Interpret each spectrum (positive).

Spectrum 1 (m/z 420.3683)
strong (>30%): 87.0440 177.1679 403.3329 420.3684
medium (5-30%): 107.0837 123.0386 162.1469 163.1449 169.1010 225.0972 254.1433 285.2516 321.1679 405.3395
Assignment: Small ions: 169.1010 C13H13+, 87.0440 C4H7O2+. Eluted at 8.1 min.

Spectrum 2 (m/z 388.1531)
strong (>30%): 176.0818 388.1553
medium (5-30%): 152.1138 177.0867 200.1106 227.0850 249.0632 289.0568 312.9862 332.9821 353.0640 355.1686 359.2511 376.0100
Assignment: Best ion formula, uncertain: C19H23ClN5O2+. Estimated probability 0.56. Eluted at 2.8 min.
Assigned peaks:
  176.0818 C9H10N3O+
  388.1553 C19H23ClN5O2+ (precursor)
Ranked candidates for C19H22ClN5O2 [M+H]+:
  18% 4'-hydroxytrazodone, O=c1n(CCCN2CCN(c3ccc(O)c(Cl)c3)CC2)nc2ccccn12
  7% O=c1n(CCC[N+]2([O-])CCN(c3cccc(Cl)c3)CC2)nc2ccccn12
  3% O=c1n(CCCN2CCN(c3ccc(Cl)cc3O)CC2)nc2ccccn12 (in silico)
  72% something else

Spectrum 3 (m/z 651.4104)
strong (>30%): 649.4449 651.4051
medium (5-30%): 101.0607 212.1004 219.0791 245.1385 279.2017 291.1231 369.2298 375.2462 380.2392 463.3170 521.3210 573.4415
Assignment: Small ions: 101.0607 C5H9O2+. Eluted at 7.7 min.

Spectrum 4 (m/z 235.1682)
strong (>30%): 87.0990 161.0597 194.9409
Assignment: Best ion formula, uncertain: C15H23O2+. Eluted at 1.2 min.

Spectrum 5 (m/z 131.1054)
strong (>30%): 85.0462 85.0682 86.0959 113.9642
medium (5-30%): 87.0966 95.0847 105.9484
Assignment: Mass differences fit 2 H2O to 95.0847. Small ions: 86.0959 C5H12N+. Commonly read as 86.0959 (leucine or isoleucine immonium), though other structures fit. Eluted at 2.8 min.

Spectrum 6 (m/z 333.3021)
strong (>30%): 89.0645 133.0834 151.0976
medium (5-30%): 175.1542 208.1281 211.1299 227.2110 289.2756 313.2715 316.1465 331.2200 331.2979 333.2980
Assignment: Best ion formula, uncertain: C19H41O4+. A better scan would help confirm this. Some main peaks are unassigned, so the spectrum may be mixed. Eluted at 7.0 min.

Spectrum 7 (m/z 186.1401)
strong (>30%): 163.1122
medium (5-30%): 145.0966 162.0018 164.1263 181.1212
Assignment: Not annotated. Eluted at 3.6 min.

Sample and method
Organism or sample type: Homo sapiens
Acquired on: maXis
Preparation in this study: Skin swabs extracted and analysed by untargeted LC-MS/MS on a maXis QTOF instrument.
Material: skin swab
Clinical group: healthy
Dataset: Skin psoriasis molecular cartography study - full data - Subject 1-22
